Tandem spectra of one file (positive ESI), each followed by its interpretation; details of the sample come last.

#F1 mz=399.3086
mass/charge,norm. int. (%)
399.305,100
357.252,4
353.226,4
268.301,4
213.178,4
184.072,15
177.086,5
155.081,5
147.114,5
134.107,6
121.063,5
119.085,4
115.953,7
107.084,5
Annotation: By mass alone: 119.085 C9H11+. No confident formula. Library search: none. Eluted at 417 s.

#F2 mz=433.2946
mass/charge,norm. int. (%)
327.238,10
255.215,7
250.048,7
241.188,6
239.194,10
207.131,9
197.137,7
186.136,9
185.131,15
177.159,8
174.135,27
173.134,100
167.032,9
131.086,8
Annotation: By mass alone: 131.086 C10H11+. No confident formula. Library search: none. Eluted at 400 s.

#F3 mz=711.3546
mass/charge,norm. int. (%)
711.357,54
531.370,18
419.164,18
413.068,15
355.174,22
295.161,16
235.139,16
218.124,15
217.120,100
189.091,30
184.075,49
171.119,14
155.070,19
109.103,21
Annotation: No confident formula. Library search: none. Eluted at 406 s.

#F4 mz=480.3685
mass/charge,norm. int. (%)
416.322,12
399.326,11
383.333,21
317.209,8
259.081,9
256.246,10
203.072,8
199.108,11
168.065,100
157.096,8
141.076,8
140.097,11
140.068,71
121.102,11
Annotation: Ion formula probably C28H50NO5+. Estimated probability 0.60. Eluted at 445 s.
Peak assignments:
399.326 C27H43O2+ (loss of CH7NO3)
383.333 C27H43O+ (loss of CH7NO4)
168.065 C8H10NO3+
121.102 C9H13+

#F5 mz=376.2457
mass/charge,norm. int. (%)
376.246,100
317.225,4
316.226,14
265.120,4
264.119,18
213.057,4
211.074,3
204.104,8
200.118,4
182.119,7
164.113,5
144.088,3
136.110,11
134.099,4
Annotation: Ion formula probably C20H35NNaO4+. A better scan would help confirm this. Eluted at 415 s.

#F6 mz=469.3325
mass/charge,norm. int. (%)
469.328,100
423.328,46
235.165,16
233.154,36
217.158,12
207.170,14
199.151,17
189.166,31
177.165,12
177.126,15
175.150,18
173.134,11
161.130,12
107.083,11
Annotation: Ion formula probably C30H45O4+. Eluted at 390 s.

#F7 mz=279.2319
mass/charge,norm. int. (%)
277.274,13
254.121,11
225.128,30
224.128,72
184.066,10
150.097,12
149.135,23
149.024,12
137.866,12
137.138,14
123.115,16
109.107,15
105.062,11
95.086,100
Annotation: Composition C18H31O2+; not identified further. Much of the strong signal is not assigned to this ion. Eluted at 363 s.

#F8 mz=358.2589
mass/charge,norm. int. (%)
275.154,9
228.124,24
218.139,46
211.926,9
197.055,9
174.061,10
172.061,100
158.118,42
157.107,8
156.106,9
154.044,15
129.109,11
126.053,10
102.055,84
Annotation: Ion formula probably C19H36NO5+. Estimated probability 0.82. Eluted at 389 s.
Peak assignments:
228.124 C11H18NO4+
218.139 C10H20NO4+
172.061 C7H10NO4+
158.118 C8H16NO2+
102.055 C4H8NO2+

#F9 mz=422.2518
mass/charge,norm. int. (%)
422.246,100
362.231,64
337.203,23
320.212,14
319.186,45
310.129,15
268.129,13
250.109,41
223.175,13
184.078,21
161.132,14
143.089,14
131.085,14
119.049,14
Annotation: Neutral losses: C2H4O2 to 362.231. By mass alone: 161.132 C12H17+, 131.085 C10H11+. No confident formula. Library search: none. Eluted at 383 s.

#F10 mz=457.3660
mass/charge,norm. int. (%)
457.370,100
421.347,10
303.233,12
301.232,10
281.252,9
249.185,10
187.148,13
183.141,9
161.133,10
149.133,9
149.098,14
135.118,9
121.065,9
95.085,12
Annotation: Composition C30H49O3+; not identified further. Eluted at 381 s.

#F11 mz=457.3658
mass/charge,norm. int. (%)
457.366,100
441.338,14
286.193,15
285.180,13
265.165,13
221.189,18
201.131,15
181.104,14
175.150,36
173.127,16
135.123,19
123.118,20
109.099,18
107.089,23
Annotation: Composition C30H49O3+; not identified further. Eluted at 383 s.

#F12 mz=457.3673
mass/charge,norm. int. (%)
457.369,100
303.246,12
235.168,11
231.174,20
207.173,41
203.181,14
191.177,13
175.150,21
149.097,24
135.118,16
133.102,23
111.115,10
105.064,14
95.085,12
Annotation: Ion C30H49O3+, likely [M+H]+ of C30H48O3; structure open. Estimated probability 0.72. Eluted at 396 s.
Peak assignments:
457.369 C30H49O3+ precursor
235.168 C15H23O2+
231.174 C16H23O+
207.173 C14H23O+
203.181 C15H23+
149.097 C10H13O+
133.102 C10H13+
111.115 C8H15+
95.085 C7H11+

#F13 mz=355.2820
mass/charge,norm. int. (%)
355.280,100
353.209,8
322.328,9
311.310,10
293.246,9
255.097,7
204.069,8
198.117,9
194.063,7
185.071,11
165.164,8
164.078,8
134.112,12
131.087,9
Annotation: Ion formula probably C21H39O4+. A better scan would help confirm this. Eluted at 418 s.

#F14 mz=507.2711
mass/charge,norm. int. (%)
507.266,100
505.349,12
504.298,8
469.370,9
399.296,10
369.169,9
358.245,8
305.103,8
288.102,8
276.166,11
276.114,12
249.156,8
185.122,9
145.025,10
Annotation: Ion formula probably C29H40NaO6+. Another ion of the same compound would help confirm this. Eluted at 425 s.

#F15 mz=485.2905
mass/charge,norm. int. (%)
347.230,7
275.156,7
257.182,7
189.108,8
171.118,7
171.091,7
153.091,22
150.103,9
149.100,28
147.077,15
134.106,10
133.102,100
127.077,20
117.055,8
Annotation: [M+H]+ of C29H40O6, probably CCCc1ccc(C2OC(C(O)CO)C3OC(c4ccc(CCC)cc4)OC(CCC)C3O2)cc1. Estimated probability 0.83. Eluted at 424 s.
Peak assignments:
153.091 C9H13O2+
133.102 C10H13+
117.055 C5H9O3+
Candidates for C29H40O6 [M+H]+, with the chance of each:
CCCc1ccc(C2OC(C(O)CO)C3OC(c4ccc(CCC)cc4)OC(CCC)C3O2)cc1: 83%
something else: 17%

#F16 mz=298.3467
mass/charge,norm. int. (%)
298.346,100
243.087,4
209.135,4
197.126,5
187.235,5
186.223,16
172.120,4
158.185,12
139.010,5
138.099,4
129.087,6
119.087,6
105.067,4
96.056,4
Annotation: Ion formula probably C20H44N+. Eluted at 381 s.

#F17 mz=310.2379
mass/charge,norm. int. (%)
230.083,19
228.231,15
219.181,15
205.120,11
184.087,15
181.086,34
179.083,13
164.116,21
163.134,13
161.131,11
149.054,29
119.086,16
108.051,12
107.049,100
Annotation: Ion formula probably C18H32NO3+. Estimated probability 0.64. Eluted at 397 s.
Peak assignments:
228.231 C14H30NO+ (loss of C4H2O2)
181.086 C10H13O3+
119.086 C9H11+
107.049 C7H7O+

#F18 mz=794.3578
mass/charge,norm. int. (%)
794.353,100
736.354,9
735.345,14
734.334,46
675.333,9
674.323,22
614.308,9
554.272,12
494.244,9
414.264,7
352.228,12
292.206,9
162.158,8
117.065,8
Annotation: Neutral losses: C2H4O2 to 734.334. By mass alone: 117.065 C4H9N2O2+. No confident formula. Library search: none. Eluted at 345 s.

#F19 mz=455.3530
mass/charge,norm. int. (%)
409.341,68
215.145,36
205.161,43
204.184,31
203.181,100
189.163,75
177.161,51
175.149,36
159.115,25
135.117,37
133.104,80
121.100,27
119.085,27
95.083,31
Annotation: Ion C30H47O3+, likely [M+H]+ of C30H46O3; structure open. Much of the strong signal is not assigned to this ion. Eluted at 373 s.

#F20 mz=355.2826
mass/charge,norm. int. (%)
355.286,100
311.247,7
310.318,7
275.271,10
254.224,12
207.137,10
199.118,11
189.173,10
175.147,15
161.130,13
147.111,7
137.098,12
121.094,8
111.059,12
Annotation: Composition C21H39O4+; not identified further. A better scan would help confirm this. Eluted at 419 s.

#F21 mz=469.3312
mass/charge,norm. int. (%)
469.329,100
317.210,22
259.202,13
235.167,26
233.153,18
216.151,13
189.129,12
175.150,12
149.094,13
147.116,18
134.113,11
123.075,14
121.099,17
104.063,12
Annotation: Composition C30H45O4+; not identified further. Eluted at 387 s.

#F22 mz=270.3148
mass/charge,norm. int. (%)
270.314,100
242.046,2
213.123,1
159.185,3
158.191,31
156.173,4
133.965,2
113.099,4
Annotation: [M]+ of C18H40N, probably Dimethyldioctylammonium, CCCCCCCC[N+](C)(C)CCCCCCCC. Likely class: Organonitrogen compounds. Estimated probability 0.80. Eluted at 346 s.
Peak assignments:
270.314 C18H40N+ precursor
158.191 C10H24N+
156.173 C10H22N+
Candidates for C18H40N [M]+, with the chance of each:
Dimethyldioctylammonium, CCCCCCCC[N+](C)(C)CCCCCCCC: 80%
something else: 20%

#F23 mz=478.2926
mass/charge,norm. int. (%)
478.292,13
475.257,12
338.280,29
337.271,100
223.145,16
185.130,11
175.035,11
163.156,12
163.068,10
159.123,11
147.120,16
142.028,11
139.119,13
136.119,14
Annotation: Ion formula probably C23H45NO7P+. Estimated probability 0.84. Eluted at 350 s.
Peak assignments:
478.292 C23H45NO7P+ precursor
338.280 C17H41NO3P+
337.271 C21H37O3+
223.145 C10H24O3P+
175.035 C3H12O6P+

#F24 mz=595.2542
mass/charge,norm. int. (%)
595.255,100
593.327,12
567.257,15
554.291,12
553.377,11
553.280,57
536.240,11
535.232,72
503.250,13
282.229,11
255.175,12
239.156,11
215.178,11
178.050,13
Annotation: Neutral losses: CO to 567.257, C2H4O2 to 535.232. No confident formula. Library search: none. Eluted at 421 s.

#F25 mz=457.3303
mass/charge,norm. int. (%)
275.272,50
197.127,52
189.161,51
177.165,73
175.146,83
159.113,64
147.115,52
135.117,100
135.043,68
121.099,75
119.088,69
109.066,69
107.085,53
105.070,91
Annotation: Composition C29H45O4+; not identified further. Eluted at 429 s.

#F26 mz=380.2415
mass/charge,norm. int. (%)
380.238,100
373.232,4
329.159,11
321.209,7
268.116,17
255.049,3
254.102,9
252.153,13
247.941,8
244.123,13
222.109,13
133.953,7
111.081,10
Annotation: Ion formula probably C19H35NNaO5+. Another ion of the same compound would help confirm this. Eluted at 388 s.

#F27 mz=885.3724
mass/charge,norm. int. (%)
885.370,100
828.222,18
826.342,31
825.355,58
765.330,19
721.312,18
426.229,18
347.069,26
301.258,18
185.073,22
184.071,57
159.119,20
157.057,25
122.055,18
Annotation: Neutral losses: C2H4O2 to 825.355. No confident formula. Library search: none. Eluted at 342 s.

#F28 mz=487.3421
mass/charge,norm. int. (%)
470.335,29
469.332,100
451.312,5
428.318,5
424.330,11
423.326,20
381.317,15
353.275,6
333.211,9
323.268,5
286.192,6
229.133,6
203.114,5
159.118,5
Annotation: Ion formula probably C30H47O5+. Estimated probability 0.87. Eluted at 429 s.
Peak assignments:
469.332 C30H45O4+ (loss of H2O)
423.326 C29H43O2+ (loss of CH2O2 + H2O)
381.317 C27H41O+
159.118 C12H15+
Candidates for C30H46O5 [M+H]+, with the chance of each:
Quillaic acid, CC1(C)CCC2(C(=O)O)C(O)CC3(C)C(=CCC4C5(C)CCC(O)C(C)(C=O)C5CCC43C)C2C1: 21%
actinidic acid, C=C1CCC2(C(=O)O)CCC3(C)C(=CCC4C5(C)CC(O)C(O)C(C)(CO)C5CCC43C)C2C1C: 4%
something else: 75%

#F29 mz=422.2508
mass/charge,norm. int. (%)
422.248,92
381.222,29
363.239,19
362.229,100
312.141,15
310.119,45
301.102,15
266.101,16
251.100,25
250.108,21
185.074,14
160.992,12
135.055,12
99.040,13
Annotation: Neutral losses: C2H4O2 to 362.229. No confident formula. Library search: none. Eluted at 380 s.

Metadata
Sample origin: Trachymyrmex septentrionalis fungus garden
Instrument: maXis
Method: C18 UHPLC, maXis Q-TOF ESI
Material: fungus garden
Extract: DCM:MeOH 2:1
Study: 20180213 NSF FGA metadata MassIVE
Repository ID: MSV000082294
